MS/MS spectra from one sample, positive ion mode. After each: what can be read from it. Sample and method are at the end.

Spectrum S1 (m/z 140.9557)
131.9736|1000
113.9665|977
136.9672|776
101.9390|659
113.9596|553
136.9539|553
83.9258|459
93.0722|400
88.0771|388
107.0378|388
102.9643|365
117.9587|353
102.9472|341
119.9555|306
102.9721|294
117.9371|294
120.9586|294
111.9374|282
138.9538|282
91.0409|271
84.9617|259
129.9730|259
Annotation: No confident match or formula. RT 1029 s.

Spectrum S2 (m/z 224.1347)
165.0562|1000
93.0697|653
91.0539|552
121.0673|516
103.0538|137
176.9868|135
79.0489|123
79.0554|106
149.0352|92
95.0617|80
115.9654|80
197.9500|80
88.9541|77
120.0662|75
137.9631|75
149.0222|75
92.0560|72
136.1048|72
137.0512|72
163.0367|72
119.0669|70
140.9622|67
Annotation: Tentative formulas, best first: C9H22NO3S+ 0.19. RT 1062 s.

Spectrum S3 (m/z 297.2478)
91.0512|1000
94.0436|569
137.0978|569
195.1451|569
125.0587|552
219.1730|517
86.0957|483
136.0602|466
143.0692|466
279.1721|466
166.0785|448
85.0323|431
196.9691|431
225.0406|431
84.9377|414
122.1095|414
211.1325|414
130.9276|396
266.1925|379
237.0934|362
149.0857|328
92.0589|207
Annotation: By mass alone: 86.0957 C5H12N+. Commonly read as 86.0957 (leucine or isoleucine immonium), though other structures fit. RT 1008 s.

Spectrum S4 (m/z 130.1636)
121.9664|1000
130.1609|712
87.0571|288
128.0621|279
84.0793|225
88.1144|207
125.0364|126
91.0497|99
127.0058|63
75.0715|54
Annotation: Losses from the precursor: C3H6 to 88.1144. RT 983 s.

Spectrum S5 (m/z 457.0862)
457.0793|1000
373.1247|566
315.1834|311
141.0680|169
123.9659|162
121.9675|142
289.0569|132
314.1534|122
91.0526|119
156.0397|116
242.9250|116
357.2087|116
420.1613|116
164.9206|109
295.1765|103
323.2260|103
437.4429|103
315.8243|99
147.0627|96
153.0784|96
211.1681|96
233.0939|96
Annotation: Tentative formulas, best first: C17H24Cl2KN4O4+ 0.34. RT 978 s.

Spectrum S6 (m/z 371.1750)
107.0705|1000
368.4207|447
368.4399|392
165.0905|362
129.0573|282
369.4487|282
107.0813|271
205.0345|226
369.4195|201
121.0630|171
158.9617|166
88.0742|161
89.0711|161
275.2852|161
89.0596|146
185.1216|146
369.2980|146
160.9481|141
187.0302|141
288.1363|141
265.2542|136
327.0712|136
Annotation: By mass alone: 89.0711 C3H9N2O+, 89.0596 C4H9O2+, 88.0742 C4H10NO+. RT 1013 s.
